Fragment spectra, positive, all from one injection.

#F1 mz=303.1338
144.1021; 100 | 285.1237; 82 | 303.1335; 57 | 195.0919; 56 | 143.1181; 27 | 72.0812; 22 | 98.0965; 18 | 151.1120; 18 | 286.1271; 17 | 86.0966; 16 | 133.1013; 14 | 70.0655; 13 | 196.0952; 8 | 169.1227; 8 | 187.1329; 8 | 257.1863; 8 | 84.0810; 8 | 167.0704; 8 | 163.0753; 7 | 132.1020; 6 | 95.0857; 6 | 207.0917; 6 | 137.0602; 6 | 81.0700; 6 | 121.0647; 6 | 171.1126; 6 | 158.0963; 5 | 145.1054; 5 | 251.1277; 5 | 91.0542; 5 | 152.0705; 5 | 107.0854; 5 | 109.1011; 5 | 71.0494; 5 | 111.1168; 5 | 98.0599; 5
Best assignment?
Likely formula C16H18N2O4 ([M+H]+, ion C16H19N2O4+). A better scan would help confirm this. (p = 0.83). It comes off at 120 s.
Ranked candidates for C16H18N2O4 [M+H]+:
- Aspergillspin B, OCC(O)C(O)CC(O)c1nccc2c1[nH]c1ccccc12, p=42%
- something else, p=58%
Peaks:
- 70.0655 = C4H8N+
- 71.0494 = C4H7O+
- 72.0812 = C4H10N+
- 81.0700 = C6H9+
- 84.0810 = C5H10N+
- 86.0966 = C5H12N+
- 91.0542 = C7H7+
- 95.0857 = C7H11+
- 98.0599 = C5H8NO+
- 98.0965 = C6H12N+
- 107.0854 = C8H11+
- 109.1011 = C8H13+
- 111.1168 = C8H15+
- 121.0647 = C8H9O+
- 132.1020 = C6H14NO2+
- 137.0602 = C8H9O2+
- 144.1021 = C7H14NO2+
- 151.1120 = C10H15O+
- 152.0705 = C8H10NO2+
- 158.0963 = C11H12N+
- 163.0753 = C10H11O2+
- 167.0704 = C9H11O3+
- 171.1126 = C8H15N2O2+
- 195.0919 = C13H11N2+
- 207.0917 = C14H11N2+
- 285.1237 = C16H17N2O3+
- 303.1335 = C16H19N2O4+ (precursor)

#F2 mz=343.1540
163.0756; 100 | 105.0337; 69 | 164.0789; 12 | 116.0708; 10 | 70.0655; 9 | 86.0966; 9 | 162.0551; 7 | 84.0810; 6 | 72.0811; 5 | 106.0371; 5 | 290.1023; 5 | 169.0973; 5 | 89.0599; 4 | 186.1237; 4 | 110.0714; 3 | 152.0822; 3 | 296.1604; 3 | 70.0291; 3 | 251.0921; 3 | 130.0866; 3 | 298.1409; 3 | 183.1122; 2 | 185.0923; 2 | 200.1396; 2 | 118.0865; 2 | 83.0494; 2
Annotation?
[M+H]+ of C20H22O5; probably Di(propylene glycol) dibenzoate, CC(COCC(C)OC(=O)c1ccccc1)OC(=O)c1ccccc1 or a near isomer. A better scan would help confirm this. (p = 0.84). It comes off at 120 s.
Ranked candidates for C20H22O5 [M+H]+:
- Di(propylene glycol) dibenzoate, CC(COCC(C)OC(=O)c1ccccc1)OC(=O)c1ccccc1, p=43%
- 2-(2-benzoyloxypropoxy)propyl benzoate, CC(COC(=O)c1ccccc1)OCC(C)OC(=O)c1ccccc1, p=14%
- 3-(3-benzoyloxypropoxy)propyl benzoate, O=C(OCCCOCCCOC(=O)c1ccccc1)c1ccccc1, p=7%
- 2-(1-benzoyloxypropan-2-yloxy)propyl benzoate, CC(COC(=O)c1ccccc1)OC(C)COC(=O)c1ccccc1, p=4%
- something else, p=32%
Peaks:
- 105.0337 = C7H5O+
- 163.0756 = C10H11O2+

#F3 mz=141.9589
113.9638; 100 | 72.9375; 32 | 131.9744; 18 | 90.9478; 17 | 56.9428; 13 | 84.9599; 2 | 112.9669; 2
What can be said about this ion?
Likely inorganic or metal-containing ion. (p = 0.80). It comes off at 121 s.

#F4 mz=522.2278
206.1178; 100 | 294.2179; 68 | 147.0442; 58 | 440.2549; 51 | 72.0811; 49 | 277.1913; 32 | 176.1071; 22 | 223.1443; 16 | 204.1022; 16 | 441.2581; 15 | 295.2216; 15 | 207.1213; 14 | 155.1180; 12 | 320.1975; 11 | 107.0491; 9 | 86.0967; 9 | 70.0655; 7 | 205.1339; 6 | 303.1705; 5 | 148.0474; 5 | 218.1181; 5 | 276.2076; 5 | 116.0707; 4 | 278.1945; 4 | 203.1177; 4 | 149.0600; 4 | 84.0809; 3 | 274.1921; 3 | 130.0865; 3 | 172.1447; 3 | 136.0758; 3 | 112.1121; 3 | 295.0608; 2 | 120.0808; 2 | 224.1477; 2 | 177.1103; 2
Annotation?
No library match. Ranked ion formulas (unconfirmed): C25H36N3O7S+ 0.36. Small ions: 155.1180 C8H15N2O+, 107.0491 C7H7O+, 86.0967 C5H12N+, 72.0811 C4H10N+, 70.0655 C4H8N+. It comes off at 121 s.

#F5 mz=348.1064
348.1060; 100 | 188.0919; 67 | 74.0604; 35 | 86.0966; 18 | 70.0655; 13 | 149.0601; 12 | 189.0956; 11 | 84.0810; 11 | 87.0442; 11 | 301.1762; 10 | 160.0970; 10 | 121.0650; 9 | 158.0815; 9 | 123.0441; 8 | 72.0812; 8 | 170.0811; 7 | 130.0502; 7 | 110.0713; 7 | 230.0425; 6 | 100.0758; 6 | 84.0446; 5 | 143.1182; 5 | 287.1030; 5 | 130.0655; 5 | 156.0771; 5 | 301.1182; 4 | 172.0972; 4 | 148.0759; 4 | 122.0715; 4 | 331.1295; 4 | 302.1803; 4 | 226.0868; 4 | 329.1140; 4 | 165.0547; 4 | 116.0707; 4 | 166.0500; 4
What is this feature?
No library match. Ranked ion formulas (unconfirmed): C10H23NO10P+ 0.11. Small ions: 172.0972 C8H14NO3+, 170.0811 C8H12NO3+, 160.0970 C7H14NO3+, 158.0815 C7H12NO3+, 156.0771 C6H10N3O2+, 143.1182 C7H15N2O+, 130.0655 C9H8N+, 130.0502 C5H8NO3+, 123.0441 C7H7O2+, 122.0715 C6H8N3+, 121.0650 C8H9O+, 116.0707 C5H10NO2+, 110.0713 C5H8N3+, 100.0758 C5H10NO+, 87.0442 C4H7O2+, 86.0966 C5H12N+, 84.0810 C5H10N+, 84.0446 C4H6NO+, 74.0604 C3H8NO+, 72.0812 C4H10N+, 70.0655 C4H8N+. It comes off at 122 s.

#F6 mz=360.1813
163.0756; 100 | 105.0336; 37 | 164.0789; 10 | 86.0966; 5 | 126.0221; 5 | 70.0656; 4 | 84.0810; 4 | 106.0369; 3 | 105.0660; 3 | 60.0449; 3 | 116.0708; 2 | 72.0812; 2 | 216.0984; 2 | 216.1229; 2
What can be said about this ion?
Tentatively Di(propylene glycol) dibenzoate, CC(COCC(C)OC(=O)c1ccccc1)OC(=O)c1ccccc1 (C20H22O5, [M+NH4]+). Class: Benzene and substituted derivatives. (p = 0.62). It comes off at 122 s.
Ranked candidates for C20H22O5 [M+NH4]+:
- Di(propylene glycol) dibenzoate, CC(COCC(C)OC(=O)c1ccccc1)OC(=O)c1ccccc1, p=62%
- 2-(2-benzoyloxypropoxy)propyl benzoate, CC(COC(=O)c1ccccc1)OCC(C)OC(=O)c1ccccc1, p=14%
- 2-(1-benzoyloxypropan-2-yloxy)propyl benzoate, CC(COC(=O)c1ccccc1)OC(C)COC(=O)c1ccccc1, p=6%
- 3-(3-benzoyloxypropoxy)propyl benzoate, O=C(OCCCOCCCOC(=O)c1ccccc1)c1ccccc1, p=4%
- something else, p=14%
Peaks:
- 105.0336 = C7H5O+
- 163.0756 = C10H11O2+

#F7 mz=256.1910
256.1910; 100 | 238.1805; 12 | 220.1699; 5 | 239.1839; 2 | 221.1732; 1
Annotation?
Likely formula C14H25NO3 ([M+H]+, ion C14H26NO3+). (p = 0.89). It comes off at 122 s.
Peaks:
- 220.1699 = C14H22NO+
- 238.1805 = C14H24NO2+
- 256.1910 = C14H26NO3+ (precursor)

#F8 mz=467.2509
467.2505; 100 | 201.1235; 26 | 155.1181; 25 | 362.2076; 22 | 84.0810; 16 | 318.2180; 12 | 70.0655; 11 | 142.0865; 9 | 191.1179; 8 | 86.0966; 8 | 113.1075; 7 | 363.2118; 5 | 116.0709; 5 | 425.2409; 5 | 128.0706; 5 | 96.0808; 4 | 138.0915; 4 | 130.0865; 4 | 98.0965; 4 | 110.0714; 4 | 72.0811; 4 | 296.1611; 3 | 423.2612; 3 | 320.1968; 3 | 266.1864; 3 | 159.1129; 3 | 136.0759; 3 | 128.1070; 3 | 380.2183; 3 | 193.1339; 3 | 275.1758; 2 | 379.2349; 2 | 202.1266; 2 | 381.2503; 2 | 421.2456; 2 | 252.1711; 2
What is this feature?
Likely formula C22H34N4O7 ([M+H]+, ion C22H35N4O7+). Class: Carboxylic acids and derivatives. A better scan would help confirm this. (p = 0.80). It comes off at 123 s.
Ranked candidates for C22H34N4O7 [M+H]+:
- CC(=O)NC(CCCCN=c1ccn(CCCCC(NC(C)=O)C(=O)O)c(C)c1O)C(=O)O, p=11%
- something else, p=89%
Peaks:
- 70.0655 = C4H8N+
- 72.0811 = C4H10N+
- 84.0810 = C5H10N+
- 86.0966 = C5H12N+
- 96.0808 = C6H10N+
- 98.0965 = C6H12N+
- 110.0714 = C5H8N3+
- 113.1075 = C6H13N2+
- 116.0709 = C5H10NO2+
- 128.0706 = C6H10NO2+
- 128.1070 = C7H14NO+
- 130.0865 = C6H12NO2+
- 136.0759 = C8H10NO+
- 138.0915 = C8H12NO+
- 142.0865 = C7H12NO2+
- 155.1181 = C8H15N2O+
- 159.1129 = C7H15N2O2+
- 191.1179 = C11H15N2O+
- 193.1339 = C11H17N2O+
- 201.1235 = C9H17N2O3+
- 252.1711 = C13H22N3O2+
- 266.1864 = C14H24N3O2+
- 275.1758 = C16H23N2O2+
- 296.1611 = C14H22N3O4+
- 318.2180 = C18H28N3O2+
- 320.1968 = C17H26N3O3+
- 362.2076 = C19H28N3O4+
- 379.2349 = C19H31N4O4+
- 380.2183 = C19H30N3O5+
- 381.2503 = C19H33N4O4+
- 421.2456 = C21H33N4O5+
- 423.2612 = C21H35N4O5+
- 425.2409 = C20H33N4O6+
- 467.2505 = C22H35N4O7+ (precursor)

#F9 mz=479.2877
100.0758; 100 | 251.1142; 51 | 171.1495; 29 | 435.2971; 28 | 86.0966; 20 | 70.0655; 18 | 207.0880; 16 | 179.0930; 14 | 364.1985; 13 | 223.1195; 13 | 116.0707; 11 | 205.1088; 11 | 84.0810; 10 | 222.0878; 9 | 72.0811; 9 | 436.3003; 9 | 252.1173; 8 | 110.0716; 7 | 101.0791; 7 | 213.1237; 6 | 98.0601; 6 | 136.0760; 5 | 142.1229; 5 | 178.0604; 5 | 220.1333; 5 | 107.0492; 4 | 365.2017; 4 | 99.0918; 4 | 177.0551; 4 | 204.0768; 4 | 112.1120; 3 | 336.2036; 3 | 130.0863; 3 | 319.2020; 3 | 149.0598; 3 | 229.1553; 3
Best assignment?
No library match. Formula: undetermined. Losses from the precursor: CO2 to 435.2971. Small ions: 171.1495 C9H19N2O+, 142.1229 C8H16NO+, 136.0760 C8H10NO+, 116.0707 C5H10NO2+, 110.0716 C5H8N3+, 100.0758 C5H10NO+, 98.0601 C5H8NO+, 86.0966 C5H12N+, 84.0810 C5H10N+, 72.0811 C4H10N+, 70.0655 C4H8N+. It comes off at 124 s.

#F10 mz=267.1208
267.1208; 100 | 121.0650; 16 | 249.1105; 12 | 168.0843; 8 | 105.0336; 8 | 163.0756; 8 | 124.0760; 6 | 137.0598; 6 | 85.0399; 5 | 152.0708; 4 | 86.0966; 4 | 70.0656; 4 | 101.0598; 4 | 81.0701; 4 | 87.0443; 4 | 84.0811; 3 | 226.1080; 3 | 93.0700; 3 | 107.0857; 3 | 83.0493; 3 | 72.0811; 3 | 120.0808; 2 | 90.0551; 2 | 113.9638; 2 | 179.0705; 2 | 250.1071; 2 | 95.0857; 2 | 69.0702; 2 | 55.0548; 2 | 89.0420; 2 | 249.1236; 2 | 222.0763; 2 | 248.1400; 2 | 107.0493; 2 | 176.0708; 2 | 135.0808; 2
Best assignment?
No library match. Formula: undetermined. Losses from the precursor: H2O to 249.1105. Small ions: 137.0598 C8H9O2+, 124.0760 C7H10NO+, 120.0808 C8H10N+, 107.0857 C8H11+, 107.0493 C7H7O+, 101.0598 C5H9O2+, 95.0857 C7H11+, 93.0700 C7H9+, 90.0551 C3H8NO2+, 87.0443 C4H7O2+, 86.0966 C5H12N+, 85.0399 C3H5N2O+, 84.0811 C5H10N+, 83.0493 C5H7O+, 81.0701 C6H9+, 72.0811 C4H10N+, 70.0656 C4H8N+, 69.0702 C5H9+. It comes off at 124 s.

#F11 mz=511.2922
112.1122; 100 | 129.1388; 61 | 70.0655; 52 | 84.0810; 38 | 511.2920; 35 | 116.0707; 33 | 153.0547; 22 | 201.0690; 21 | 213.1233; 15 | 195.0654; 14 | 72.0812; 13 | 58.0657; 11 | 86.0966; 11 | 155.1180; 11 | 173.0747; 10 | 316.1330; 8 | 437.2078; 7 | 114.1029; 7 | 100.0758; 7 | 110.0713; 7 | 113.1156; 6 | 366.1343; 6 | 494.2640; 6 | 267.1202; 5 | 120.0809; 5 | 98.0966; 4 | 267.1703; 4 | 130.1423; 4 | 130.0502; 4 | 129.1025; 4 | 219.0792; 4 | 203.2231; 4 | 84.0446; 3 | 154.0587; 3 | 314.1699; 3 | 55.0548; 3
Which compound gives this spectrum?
Tentative composition C28H39N4O5+. Another ion of the same compound would help confirm this. (p = 0.66). It comes off at 125 s.
Peaks:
- 58.0657 = C3H8N+
- 70.0655 = C4H8N+
- 72.0812 = C4H10N+
- 84.0810 = C5H10N+
- 86.0966 = C5H12N+
- 98.0966 = C6H12N+
- 100.0758 = C5H10NO+
- 110.0713 = C5H8N3+
- 112.1122 = C7H14N+
- 114.1029 = C5H12N3+
- 116.0707 = C5H10NO2+
- 120.0809 = C8H10N+
- 129.1388 = C7H17N2+
- 130.0502 = C5H8NO3+
- 153.0547 = C8H9O3+
- 155.1180 = C8H15N2O+
- 195.0654 = C10H11O4+
- 213.1233 = C10H17N2O3+
- 267.1703 = C14H23N2O3+
- 366.1343 = C21H20NO5+
- 437.2078 = C25H29N2O5+
- 511.2920 = C28H39N4O5+ (precursor)

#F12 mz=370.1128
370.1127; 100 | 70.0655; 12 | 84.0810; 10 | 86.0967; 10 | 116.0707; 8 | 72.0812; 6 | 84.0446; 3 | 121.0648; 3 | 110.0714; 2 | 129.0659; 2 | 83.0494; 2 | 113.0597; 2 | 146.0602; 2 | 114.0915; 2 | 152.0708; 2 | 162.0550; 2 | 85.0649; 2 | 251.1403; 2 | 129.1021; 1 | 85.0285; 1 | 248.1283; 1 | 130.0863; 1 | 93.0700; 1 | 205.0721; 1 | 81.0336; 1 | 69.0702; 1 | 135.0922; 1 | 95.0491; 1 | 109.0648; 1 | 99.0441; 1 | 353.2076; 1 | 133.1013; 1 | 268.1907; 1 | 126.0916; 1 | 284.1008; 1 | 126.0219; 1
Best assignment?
Tentative composition C15H17N5NaO5+. Another ion of the same compound would help confirm this. (p = 0.70). It comes off at 125 s.
Peaks:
- 69.0702 = C5H9+
- 70.0655 = C4H8N+
- 72.0812 = C4H10N+
- 81.0336 = C5H5O+
- 83.0494 = C5H7O+
- 84.0446 = C4H6NO+
- 84.0810 = C5H10N+
- 85.0285 = C4H5O2+
- 85.0649 = C5H9O+
- 86.0967 = C5H12N+
- 93.0700 = C7H9+
- 95.0491 = C6H7O+
- 99.0441 = C5H7O2+
- 109.0648 = C7H9O+
- 110.0714 = C5H8N3+
- 113.0597 = C6H9O2+
- 114.0915 = C6H12NO+
- 116.0707 = C5H10NO2+
- 121.0648 = C8H9O+
- 126.0916 = C7H12NO+
- 129.0659 = C5H9N2O2+
- 129.1021 = C6H13N2O+
- 130.0863 = C6H12NO2+
- 135.0922 = C8H11N2+
- 146.0602 = C9H8NO+
- 152.0708 = C8H10NO2+
- 162.0550 = C9H8NO2+
- 205.0721 = C9H9N4O2+
- 284.1008 = C13H15N3NaO3+
- 370.1127 = C15H17N5NaO5+ (precursor)

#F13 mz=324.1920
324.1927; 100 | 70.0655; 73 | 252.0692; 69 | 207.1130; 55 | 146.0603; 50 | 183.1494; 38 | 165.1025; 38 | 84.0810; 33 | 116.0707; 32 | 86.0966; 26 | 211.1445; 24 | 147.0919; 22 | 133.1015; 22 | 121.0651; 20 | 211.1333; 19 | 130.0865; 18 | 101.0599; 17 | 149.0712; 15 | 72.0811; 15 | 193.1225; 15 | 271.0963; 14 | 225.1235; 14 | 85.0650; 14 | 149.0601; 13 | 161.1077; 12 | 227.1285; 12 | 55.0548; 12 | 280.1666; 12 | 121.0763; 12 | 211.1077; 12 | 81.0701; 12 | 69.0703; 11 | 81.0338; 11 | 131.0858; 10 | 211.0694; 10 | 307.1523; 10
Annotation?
Tentative composition C16H26N3O4+. A better scan would help confirm this. (p = 0.68). It comes off at 126 s.
Peaks:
- 55.0548 = C4H7+
- 69.0703 = C5H9+
- 70.0655 = C4H8N+
- 72.0811 = C4H10N+
- 81.0338 = C5H5O+
- 81.0701 = C6H9+
- 84.0810 = C5H10N+
- 85.0650 = C5H9O+
- 86.0966 = C5H12N+
- 101.0599 = C5H9O2+
- 116.0707 = C5H10NO2+
- 121.0651 = C8H9O+
- 121.0763 = C7H9N2+
- 130.0865 = C6H12NO2+
- 131.0858 = C10H11+
- 146.0603 = C9H8NO+
- 147.0919 = C9H11N2+
- 149.0601 = C9H9O2+
- 149.0712 = C8H9N2O+
- 161.1077 = C10H13N2+
- 165.1025 = C9H13N2O+
- 183.1494 = C10H19N2O+
- 193.1225 = C12H17O2+
- 207.1130 = C11H15N2O2+
- 211.1077 = C10H15N2O3+
- 211.1333 = C12H19O3+
- 211.1445 = C11H19N2O2+
- 225.1235 = C11H17N2O3+
- 227.1285 = C12H19O4+
- 280.1666 = C14H22N3O3+
- 324.1927 = C16H26N3O4+ (precursor)

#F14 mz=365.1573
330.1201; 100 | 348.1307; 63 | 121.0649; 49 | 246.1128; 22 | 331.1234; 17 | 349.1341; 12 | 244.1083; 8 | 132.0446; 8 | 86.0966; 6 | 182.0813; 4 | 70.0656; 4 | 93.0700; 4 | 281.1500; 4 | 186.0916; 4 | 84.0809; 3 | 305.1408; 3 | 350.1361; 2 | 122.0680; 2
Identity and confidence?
Tentative composition C15H21N6O5+. (p = 0.71). It comes off at 127 s.
Peaks:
- 86.0966 = C5H12N+
- 121.0649 = C8H9O+
- 132.0446 = C8H6NO+
- 182.0813 = C9H12NO3+
- 244.1083 = C13H14N3O2+
- 330.1201 = C15H16N5O4+
- 348.1307 = C15H18N5O5+

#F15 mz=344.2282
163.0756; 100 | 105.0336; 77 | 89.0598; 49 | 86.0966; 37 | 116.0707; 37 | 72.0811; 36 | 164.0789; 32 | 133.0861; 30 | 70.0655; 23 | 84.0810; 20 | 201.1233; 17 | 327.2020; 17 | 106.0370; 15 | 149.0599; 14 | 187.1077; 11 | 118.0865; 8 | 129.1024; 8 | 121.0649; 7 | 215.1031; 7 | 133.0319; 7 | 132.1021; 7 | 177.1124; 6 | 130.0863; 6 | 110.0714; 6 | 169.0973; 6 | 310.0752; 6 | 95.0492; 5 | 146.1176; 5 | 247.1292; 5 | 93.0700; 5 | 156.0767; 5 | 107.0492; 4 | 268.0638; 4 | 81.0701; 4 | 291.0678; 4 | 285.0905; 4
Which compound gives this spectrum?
Tentative composition C14H34NO8+. (p = 0.56). It comes off at 127 s.
Peaks:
- 89.0598 = C4H9O2+
- 93.0700 = C7H9+
- 95.0492 = C6H7O+
- 105.0336 = C7H5O+
- 107.0492 = C7H7O+
- 121.0649 = C8H9O+
- 149.0599 = C9H9O2+
- 163.0756 = C10H11O2+
- 177.1124 = C8H17O4+
- 327.2020 = C14H31O8+

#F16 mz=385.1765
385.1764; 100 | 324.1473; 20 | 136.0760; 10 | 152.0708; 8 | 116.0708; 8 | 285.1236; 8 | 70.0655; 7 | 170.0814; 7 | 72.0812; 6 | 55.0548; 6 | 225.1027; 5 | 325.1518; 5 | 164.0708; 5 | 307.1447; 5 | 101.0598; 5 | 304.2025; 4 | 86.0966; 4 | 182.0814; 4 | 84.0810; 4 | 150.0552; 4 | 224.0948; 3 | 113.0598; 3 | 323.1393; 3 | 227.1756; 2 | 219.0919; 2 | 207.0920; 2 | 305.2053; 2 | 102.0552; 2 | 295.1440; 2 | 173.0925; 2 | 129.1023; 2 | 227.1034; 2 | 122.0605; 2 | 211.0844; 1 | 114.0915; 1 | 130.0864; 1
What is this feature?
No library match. Ranked ion formulas (unconfirmed): C21H25N2O5+ 0.80. Top candidate: [M+H]+ of C21H24N2O5. Under C21H25N2O5+: main product ions: 323.1393 C19H19N2O3+, 307.1447 C19H19N2O2+, 295.1440 C18H19N2O2+, 285.1236 C16H17N2O3+, 227.1034 C10H15N2O4+, 225.1027 C14H13N2O+, 219.0919 C15H11N2+, 207.0920 C14H11N2+, 182.0814 C9H12NO3+, 173.0925 C7H13N2O3+, 170.0814 C8H12NO3+, 164.0708 C9H10NO2+, 152.0708 C8H10NO2+, 150.0552 C8H8NO2+, 136.0760 C8H10NO+, 130.0864 C6H12NO2+, 129.1023 C6H13N2O+, 122.0605 C7H8NO+, 116.0708 C5H10NO2+, 114.0915 C6H12NO+, 113.0598 C6H9O2+, 102.0552 C4H8NO2+, 101.0598 C5H9O2+, 86.0966 C5H12N+, 84.0810 C5H10N+, 72.0812 C4H10N+, 70.0655 C4H8N+, 55.0548 C4H7+. It comes off at 128 s.

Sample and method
Source: Mus musculus
Acquired on: Q Exactive
Method: C18 positive mode DDA Q Exactive
Material: feces
Study: Maternal Infant Mouse Antibiotics
